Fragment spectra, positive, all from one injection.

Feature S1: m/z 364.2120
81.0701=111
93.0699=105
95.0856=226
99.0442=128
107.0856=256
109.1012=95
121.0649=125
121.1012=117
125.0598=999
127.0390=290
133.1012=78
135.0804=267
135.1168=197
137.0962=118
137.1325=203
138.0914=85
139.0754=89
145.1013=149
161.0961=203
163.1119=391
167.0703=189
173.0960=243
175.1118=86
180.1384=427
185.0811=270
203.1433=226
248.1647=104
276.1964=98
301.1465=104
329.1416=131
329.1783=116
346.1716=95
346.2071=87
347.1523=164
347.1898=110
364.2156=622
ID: Ranked ion formulas (unconfirmed): C20H30NO5+ (92% of fragment height). Under C20H30NO5+: fragment formulas: 276.1964 C17H26NO2+, 248.1647 C15H22NO2+, 203.1433 C14H19O+, 185.0811 C9H13O4+, 180.1384 C11H18NO+, 175.1118 C12H15O+, 173.0960 C12H13O+, 167.0703 C9H11O3+, 163.1119 C11H15O+, 161.0961 C11H13O+, 145.1013 C11H13+, 139.0754 C8H11O2+, 137.1325 C10H17+, 137.0962 C9H13O+, 135.1168 C10H15+, 135.0804 C9H11O+, 133.1012 C10H13+, 127.0390 C6H7O3+, 125.0598 C7H9O2+, 121.0649 C8H9O+, 109.1012 C8H13+, 107.0856 C8H11+, 99.0442 C5H7O2+, 95.0856 C7H11+, 93.0699 C7H9+, 81.0701 C6H9+. Eluted at 362 s.

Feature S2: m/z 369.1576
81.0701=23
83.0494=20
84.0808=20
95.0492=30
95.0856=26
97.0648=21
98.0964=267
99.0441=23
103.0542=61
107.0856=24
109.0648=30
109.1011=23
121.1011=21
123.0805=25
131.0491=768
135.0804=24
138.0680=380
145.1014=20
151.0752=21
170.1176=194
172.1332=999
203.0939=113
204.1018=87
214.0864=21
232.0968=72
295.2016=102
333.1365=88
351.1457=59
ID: Ranked ion formulas (unconfirmed): C22H22N2NaO2+ (95% of fragment height). Low-mass fragments fit 172.1332 C9H18NO2+, 170.1176 C9H16NO2+, 103.0542 C8H7+, 98.0964 C6H12N+. Eluted at 369 s.

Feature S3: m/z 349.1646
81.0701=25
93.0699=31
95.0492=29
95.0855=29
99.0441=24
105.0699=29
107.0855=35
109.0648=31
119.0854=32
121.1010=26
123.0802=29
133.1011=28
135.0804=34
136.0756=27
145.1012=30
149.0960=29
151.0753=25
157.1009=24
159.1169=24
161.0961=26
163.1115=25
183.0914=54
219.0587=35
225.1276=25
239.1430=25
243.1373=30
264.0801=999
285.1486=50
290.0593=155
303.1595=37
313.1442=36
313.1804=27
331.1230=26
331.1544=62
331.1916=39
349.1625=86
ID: C19H25O6+; most likely C19H24O6 as [M+H]+. No structure assigned. Eluted at 369 s.

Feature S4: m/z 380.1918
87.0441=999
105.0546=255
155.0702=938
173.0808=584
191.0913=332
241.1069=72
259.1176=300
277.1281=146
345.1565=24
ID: [M+NH4]+ of C16H26O9, probably CC(O)CC(=O)OC(C)CC(=O)OC(C)CC(=O)OC(C)CC(=O)O. Likely class: Carboxylic acids and derivatives. Eluted at 374 s.
Candidates for C16H26O9 [M+NH4]+, with the chance of each: 0.71 CC(O)CC(=O)OC(C)CC(=O)OC(C)CC(=O)OC(C)CC(=O)O | 0.29 other
Peaks: m/z 87.0441 C4H7O2+ | m/z 105.0546 C4H9O3+ | m/z 155.0702 C8H11O3+ | m/z 173.0808 C8H13O4+ | m/z 191.0913 C8H15O5+ (C8H15NO4 lost) | m/z 259.1176 C12H19O6+ (C4H11NO3 lost) | m/z 277.1281 C12H21O7+ (C4H9NO2 lost)

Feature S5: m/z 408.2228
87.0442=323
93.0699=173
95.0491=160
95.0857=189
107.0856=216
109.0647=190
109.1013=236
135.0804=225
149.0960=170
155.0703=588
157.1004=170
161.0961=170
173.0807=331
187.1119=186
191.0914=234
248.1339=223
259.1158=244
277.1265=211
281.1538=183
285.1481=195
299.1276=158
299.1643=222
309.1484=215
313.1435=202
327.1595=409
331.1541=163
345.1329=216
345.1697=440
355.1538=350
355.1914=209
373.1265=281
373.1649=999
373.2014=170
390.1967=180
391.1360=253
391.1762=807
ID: Ion formula C18H34NO9+; adduct and structure open. A better scan would help confirm this. Eluted at 374 s.

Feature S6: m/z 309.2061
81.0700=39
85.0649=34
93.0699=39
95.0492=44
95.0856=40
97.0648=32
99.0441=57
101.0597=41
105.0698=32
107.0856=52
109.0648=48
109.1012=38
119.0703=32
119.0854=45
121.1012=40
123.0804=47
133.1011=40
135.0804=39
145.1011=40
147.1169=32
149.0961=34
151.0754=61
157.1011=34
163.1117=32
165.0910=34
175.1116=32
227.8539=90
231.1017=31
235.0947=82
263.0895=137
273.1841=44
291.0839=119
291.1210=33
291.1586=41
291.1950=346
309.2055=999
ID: C18H29O4+; most likely C18H28O4 as [M+H]+. No structure assigned. Eluted at 375 s.
Peaks: m/z 81.0700 C6H9+ | m/z 85.0649 C5H9O+ | m/z 93.0699 C7H9+ | m/z 95.0492 C6H7O+ | m/z 95.0856 C7H11+ | m/z 97.0648 C6H9O+ | m/z 99.0441 C5H7O2+ | m/z 101.0597 C5H9O2+ | m/z 105.0698 C8H9+ | m/z 107.0856 C8H11+ | m/z 109.0648 C7H9O+ | m/z 109.1012 C8H13+ | m/z 119.0703 C5H11O3+ (C13H18O lost) | m/z 119.0854 C9H11+ (C9H18O4 lost) | m/z 123.0804 C8H11O+ (C10H18O3 lost) | m/z 133.1011 C10H13+ (C8H16O4 lost) | m/z 135.0804 C9H11O+ (C9H18O3 lost) | m/z 145.1011 C11H13+ (C7H16O4 lost) | m/z 147.1169 C11H15+ (C7H14O4 lost) | m/z 149.0961 C10H13O+ (C8H16O3 lost) | m/z 151.0754 C9H11O2+ (C9H18O2 lost) | m/z 157.1011 C12H13+ (C6H16O4 lost) | m/z 163.1117 C11H15O+ (C7H14O3 lost) | m/z 165.0910 C10H13O2+ (C8H16O2 lost) | m/z 175.1116 C12H15O+ (C6H14O3 lost) | m/z 273.1841 C18H25O2+ (2 H2O lost) | m/z 291.1950 C18H27O3+ (H2O lost) | m/z 309.2055 precursor

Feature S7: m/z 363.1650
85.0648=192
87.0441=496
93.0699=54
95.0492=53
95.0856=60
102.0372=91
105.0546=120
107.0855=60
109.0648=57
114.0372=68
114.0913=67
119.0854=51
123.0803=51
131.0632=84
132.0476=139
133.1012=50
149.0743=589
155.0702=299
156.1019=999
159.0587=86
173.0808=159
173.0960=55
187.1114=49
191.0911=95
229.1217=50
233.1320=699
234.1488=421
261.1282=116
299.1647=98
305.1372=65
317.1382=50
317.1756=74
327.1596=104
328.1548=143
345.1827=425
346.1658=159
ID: C16H27O9+; most likely C16H26O9 as [M+H]+. No structure assigned. Some main peaks are unassigned, so the spectrum may be mixed. Eluted at 376 s.

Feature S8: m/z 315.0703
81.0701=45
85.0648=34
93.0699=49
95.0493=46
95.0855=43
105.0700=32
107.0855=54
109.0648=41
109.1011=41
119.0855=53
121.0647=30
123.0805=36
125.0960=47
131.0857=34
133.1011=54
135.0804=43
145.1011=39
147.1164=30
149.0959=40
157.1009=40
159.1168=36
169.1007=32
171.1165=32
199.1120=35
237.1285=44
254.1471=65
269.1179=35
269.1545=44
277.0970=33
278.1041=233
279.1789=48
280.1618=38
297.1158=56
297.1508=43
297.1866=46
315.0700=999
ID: Low-mass fragments fit 145.1011 C11H13+, 135.0804 C9H11O+, 131.0857 C10H11+, 125.0960 C8H13O+, 123.0805 C8H11O+, 121.0647 C8H9O+, 119.0855 C9H11+, 109.1011 C8H13+, 109.0648 C7H9O+, 107.0855 C8H11+, 105.0700 C8H9+, 95.0855 C7H11+, 95.0493 C6H7O+, 93.0699 C7H9+, 85.0648 C5H9O+, 81.0701 C6H9+. Eluted at 376 s.

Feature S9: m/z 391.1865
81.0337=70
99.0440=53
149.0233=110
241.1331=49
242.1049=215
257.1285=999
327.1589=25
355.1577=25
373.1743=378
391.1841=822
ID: C20H27N2O6+; most likely C20H26N2O6 as [M+H]+. No structure assigned. Eluted at 378 s.
Peaks: m/z 81.0337 C5H5O+ | m/z 99.0440 C5H7O2+ | m/z 149.0233 C8H5O3+ | m/z 241.1331 C15H17N2O+ (C5H10O5 lost) | m/z 242.1049 C14H14N2O2+• | m/z 257.1285 C15H17N2O2+ (C5H10O4 lost) | m/z 391.1841 precursor

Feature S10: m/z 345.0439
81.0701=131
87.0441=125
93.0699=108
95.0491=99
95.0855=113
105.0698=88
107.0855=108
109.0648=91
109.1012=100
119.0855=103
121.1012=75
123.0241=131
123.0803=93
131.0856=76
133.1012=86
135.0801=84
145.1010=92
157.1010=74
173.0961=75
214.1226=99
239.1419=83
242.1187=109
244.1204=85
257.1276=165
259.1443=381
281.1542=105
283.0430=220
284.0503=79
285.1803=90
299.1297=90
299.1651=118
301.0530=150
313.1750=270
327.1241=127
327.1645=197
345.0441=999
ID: Ion formula probably C17H11ClFN2O3+. A better scan would help confirm this. Eluted at 380 s.

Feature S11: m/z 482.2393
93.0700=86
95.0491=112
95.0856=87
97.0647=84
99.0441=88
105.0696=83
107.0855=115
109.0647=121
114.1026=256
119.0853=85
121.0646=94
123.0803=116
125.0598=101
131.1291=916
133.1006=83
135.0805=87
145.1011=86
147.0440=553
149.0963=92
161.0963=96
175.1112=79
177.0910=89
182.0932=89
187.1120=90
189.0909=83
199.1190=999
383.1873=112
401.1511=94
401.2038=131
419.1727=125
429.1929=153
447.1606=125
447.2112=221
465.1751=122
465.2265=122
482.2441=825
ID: Low-mass fragments fit 149.0963 C10H13O+, 145.1011 C11H13+, 135.0805 C9H11O+, 133.1006 C10H13+, 131.1291 C5H15N4+, 125.0598 C7H9O2+, 123.0803 C8H11O+, 121.0646 C8H9O+, 119.0853 C9H11+, 114.1026 C5H12N3+, 109.0647 C7H9O+, 107.0855 C8H11+, 105.0696 C8H9+, 99.0441 C5H7O2+, 97.0647 C6H9O+, 95.0856 C7H11+, 95.0491 C6H7O+, 93.0700 C7H9+. Eluted at 382 s.

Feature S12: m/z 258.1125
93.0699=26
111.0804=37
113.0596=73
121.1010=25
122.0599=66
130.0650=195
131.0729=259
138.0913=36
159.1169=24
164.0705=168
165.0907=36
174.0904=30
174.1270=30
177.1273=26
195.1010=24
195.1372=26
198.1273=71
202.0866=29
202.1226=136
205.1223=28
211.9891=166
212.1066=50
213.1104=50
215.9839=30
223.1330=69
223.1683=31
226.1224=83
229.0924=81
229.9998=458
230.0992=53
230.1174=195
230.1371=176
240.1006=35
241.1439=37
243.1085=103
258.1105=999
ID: Neutral losses: CO to 230.1174, CH2O2 to 212.1066. Low-mass fragments fit 159.1169 C12H15+, 138.0913 C8H12NO+, 130.0650 C9H8N+, 122.0599 C7H8NO+, 113.0596 C6H9O2+, 111.0804 C7H11O+, 93.0699 C7H9+. Commonly read as 130.0650 (indole methylene), though other structures fit. Eluted at 383 s.

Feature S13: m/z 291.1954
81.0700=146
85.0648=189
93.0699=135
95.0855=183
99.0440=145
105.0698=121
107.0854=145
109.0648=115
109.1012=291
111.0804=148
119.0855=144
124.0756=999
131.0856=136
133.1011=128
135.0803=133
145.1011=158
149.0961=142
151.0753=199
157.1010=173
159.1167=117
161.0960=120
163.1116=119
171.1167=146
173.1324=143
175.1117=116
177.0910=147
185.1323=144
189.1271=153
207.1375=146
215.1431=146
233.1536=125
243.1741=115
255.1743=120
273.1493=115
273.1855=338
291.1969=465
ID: Ion formula C18H27O3+; adduct and structure open. Eluted at 386 s.
Peaks: m/z 81.0700 C6H9+ | m/z 85.0648 C5H9O+ | m/z 93.0699 C7H9+ (C11H18O3 lost) | m/z 95.0855 C7H11+ (C11H16O3 lost) | m/z 99.0440 C5H7O2+ (C13H20O lost) | m/z 105.0698 C8H9+ (C10H18O3 lost) | m/z 107.0854 C8H11+ (C10H16O3 lost) | m/z 109.0648 C7H9O+ (C11H18O2 lost) | m/z 109.1012 C8H13+ (C10H14O3 lost) | m/z 111.0804 C7H11O+ (C11H16O2 lost) | m/z 119.0855 C9H11+ (C9H16O3 lost) | m/z 131.0856 C10H11+ (C8H16O3 lost) | m/z 133.1011 C10H13+ (C8H14O3 lost) | m/z 135.0803 C9H11O+ (C9H16O2 lost) | m/z 145.1011 C11H13+ (C7H14O3 lost) | m/z 149.0961 C10H13O+ (C8H14O2 lost) | m/z 151.0753 C9H11O2+ (C9H16O lost) | m/z 157.1010 C12H13+ (C6H14O3 lost) | m/z 159.1167 C12H15+ (C6H12O3 lost) | m/z 161.0960 C11H13O+ (C7H14O2 lost) | m/z 163.1116 C11H15O+ (C7H12O2 lost) | m/z 171.1167 C13H15+ (C5H12O3 lost) | m/z 173.1324 C13H17+ (C5H10O3 lost) | m/z 175.1117 C12H15O+ (C6H12O2 lost) | m/z 177.0910 C11H13O2+ (C7H14O lost) | m/z 185.1323 C14H17+ (C4H10O3 lost) | m/z 189.1271 C13H17O+ (C5H10O2 lost) | m/z 207.1375 C13H19O2+ (C5H8O lost) | m/z 215.1431 C15H19O+ (C3H8O2 lost) | m/z 233.1536 C15H21O2+ (C3H6O lost) | m/z 243.1741 C17H23O+ (CH4O2 lost) | m/z 255.1743 C18H23O+ (2 H2O lost) | m/z 273.1855 C18H25O2+ (H2O lost) | m/z 291.1969 precursor

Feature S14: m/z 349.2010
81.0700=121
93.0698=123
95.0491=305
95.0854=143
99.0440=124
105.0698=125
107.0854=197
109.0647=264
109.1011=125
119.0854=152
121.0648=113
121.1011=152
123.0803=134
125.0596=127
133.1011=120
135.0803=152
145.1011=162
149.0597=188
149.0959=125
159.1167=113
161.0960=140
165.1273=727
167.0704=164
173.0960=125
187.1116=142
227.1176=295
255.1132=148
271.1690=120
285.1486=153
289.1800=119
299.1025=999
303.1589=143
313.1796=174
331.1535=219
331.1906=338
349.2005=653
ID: Ion formula C20H29O5+; adduct and structure open. Eluted at 387 s.
Peaks: m/z 81.0700 C6H9+ | m/z 93.0698 C7H9+ | m/z 95.0491 C6H7O+ | m/z 95.0854 C7H11+ | m/z 99.0440 C5H7O2+ | m/z 105.0698 C8H9+ | m/z 107.0854 C8H11+ | m/z 109.0647 C7H9O+ | m/z 109.1011 C8H13+ | m/z 119.0854 C9H11+ | m/z 121.0648 C8H9O+ | m/z 123.0803 C8H11O+ | m/z 125.0596 C7H9O2+ | m/z 133.1011 C10H13+ | m/z 135.0803 C9H11O+ | m/z 145.1011 C11H13+ | m/z 149.0597 C9H9O2+ | m/z 149.0959 C10H13O+ | m/z 159.1167 C12H15+ (C8H14O5 lost) | m/z 161.0960 C11H13O+ (C9H16O4 lost) | m/z 165.1273 C11H17O+ (C9H12O4 lost) | m/z 167.0704 C9H11O3+ (C11H18O2 lost) | m/z 173.0960 C12H13O+ (C8H16O4 lost) | m/z 187.1116 C13H15O+ (C7H14O4 lost) | m/z 271.1690 C18H23O2+ (C2H6O3 lost) | m/z 285.1486 C18H21O3+ (C2H8O2 lost) | m/z 289.1800 C18H25O3+ (C2H4O2 lost) | m/z 303.1589 C18H23O4+ (C2H6O lost) | m/z 313.1796 C20H25O3+ (2 H2O lost) | m/z 331.1906 C20H27O4+ (H2O lost) | m/z 349.2005 precursor

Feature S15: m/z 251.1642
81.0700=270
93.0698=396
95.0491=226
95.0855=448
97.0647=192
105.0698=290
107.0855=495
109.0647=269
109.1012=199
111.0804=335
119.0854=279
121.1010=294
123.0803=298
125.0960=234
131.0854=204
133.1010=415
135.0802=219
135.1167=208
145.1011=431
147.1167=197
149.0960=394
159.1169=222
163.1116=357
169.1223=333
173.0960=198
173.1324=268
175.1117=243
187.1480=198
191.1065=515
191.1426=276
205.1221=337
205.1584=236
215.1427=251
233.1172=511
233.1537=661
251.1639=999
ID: C15H23O3+; most likely C15H22O3 as [M+H]+. No structure assigned. Eluted at 387 s.
Peaks: m/z 81.0700 C6H9+ (C9H14O3 lost) | m/z 93.0698 C7H9+ (C8H14O3 lost) | m/z 95.0491 C6H7O+ (C9H16O2 lost) | m/z 95.0855 C7H11+ (C8H12O3 lost) | m/z 97.0647 C6H9O+ (C9H14O2 lost) | m/z 105.0698 C8H9+ (C7H14O3 lost) | m/z 107.0855 C8H11+ (C7H12O3 lost) | m/z 109.0647 C7H9O+ (C8H14O2 lost) | m/z 109.1012 C8H13+ (C7H10O3 lost) | m/z 111.0804 C7H11O+ (C8H12O2 lost) | m/z 119.0854 C9H11+ (C6H12O3 lost) | m/z 123.0803 C8H11O+ (C7H12O2 lost) | m/z 125.0960 C8H13O+ (C7H10O2 lost) | m/z 131.0854 C10H11+ (C5H12O3 lost) | m/z 133.1010 C10H13+ (C5H10O3 lost) | m/z 135.0802 C9H11O+ (C6H12O2 lost) | m/z 135.1167 C10H15+ (C5H8O3 lost) | m/z 145.1011 C11H13+ (C4H10O3 lost) | m/z 147.1167 C11H15+ (C4H8O3 lost) | m/z 149.0960 C10H13O+ (C5H10O2 lost) | m/z 159.1169 C12H15+ (C3H8O3 lost) | m/z 163.1116 C11H15O+ (C4H8O2 lost) | m/z 169.1223 C10H17O2+ (C5H6O lost) | m/z 173.0960 C12H13O+ (C3H10O2 lost) | m/z 173.1324 C13H17+ (C2H6O3 lost) | m/z 175.1117 C12H15O+ (C3H8O2 lost) | m/z 187.1480 C14H19+ (CH2O2 + H2O lost) | m/z 191.1065 C12H15O2+ (C3H8O lost) | m/z 191.1426 C13H19O+ (C2H4O2 lost) | m/z 205.1221 C13H17O2+ (C2H6O lost) | m/z 205.1584 C14H21O+ (CH2O2 lost) | m/z 215.1427 C15H19O+ (2 H2O lost) | m/z 233.1537 C15H21O2+ (H2O lost) | m/z 251.1639 precursor

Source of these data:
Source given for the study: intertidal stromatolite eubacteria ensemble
MS platform: Q Exactive
Preparation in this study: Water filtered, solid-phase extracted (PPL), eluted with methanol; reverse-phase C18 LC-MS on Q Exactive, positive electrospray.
Run details: site: S10; setting: stromatolite barrage pool; method: C18 reverse phase, positive ESI, Q Exactive; material: pool water (dissolved organic matter)
Study: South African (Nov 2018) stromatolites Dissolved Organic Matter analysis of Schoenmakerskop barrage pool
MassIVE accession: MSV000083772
